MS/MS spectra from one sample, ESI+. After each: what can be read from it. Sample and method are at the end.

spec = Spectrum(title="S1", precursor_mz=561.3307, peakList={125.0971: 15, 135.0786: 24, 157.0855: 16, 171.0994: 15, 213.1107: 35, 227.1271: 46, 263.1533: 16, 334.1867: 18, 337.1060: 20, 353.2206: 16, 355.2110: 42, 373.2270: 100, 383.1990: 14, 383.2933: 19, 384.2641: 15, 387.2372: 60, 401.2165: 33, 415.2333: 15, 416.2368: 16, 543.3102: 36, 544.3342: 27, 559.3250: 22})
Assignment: Unknown. Eluted at 288 s.

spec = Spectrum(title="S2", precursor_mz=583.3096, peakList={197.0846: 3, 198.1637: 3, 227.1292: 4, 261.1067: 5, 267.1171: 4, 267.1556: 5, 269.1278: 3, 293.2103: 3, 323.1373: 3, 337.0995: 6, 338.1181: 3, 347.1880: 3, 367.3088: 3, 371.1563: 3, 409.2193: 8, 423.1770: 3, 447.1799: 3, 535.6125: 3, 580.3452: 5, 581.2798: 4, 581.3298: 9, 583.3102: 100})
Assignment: Tentative composition C28H48NaO11+. Another ion of the same compound would help confirm this. Eluted at 289 s.

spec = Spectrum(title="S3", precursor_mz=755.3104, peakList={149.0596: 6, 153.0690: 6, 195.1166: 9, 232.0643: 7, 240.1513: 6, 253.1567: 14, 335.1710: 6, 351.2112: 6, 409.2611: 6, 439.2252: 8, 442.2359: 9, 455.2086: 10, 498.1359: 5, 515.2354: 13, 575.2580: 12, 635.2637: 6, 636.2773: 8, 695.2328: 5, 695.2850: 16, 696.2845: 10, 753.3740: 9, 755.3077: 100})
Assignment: Tentative composition C34H52NaO17+. This scan alone may not settle the call. Estimated probability 0.84. Eluted at 288 s.
Peaks:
- 149.0596 = C9H9O2+
- 153.0690 = C12H9+
- 195.1166 = C15H15+
- 240.1513 = C17H20O+•
- 253.1567 = C16H22NaO+
- 335.1710 = C15H27O8+
- 351.2112 = C27H27+
- 442.2359 = C26H34O6+•
- 455.2086 = C17H36NaO12+
- 515.2354 = C21H39O14+
- 635.2637 = C30H44NaO13+
- 695.2850 = C32H48NaO15+ (C2H4O2 lost)
- 755.3077 = C34H52NaO17+ (precursor)

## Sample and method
Sample origin: Homo sapiens
MS platform: maXis
Preparation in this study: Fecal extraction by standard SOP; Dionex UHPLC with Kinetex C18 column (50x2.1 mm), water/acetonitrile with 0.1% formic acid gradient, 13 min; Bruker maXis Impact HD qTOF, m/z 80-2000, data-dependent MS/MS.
Material: feces
Data set: Danone fermentation study
Tags: fecal, fermentation, fermented foods
Accession: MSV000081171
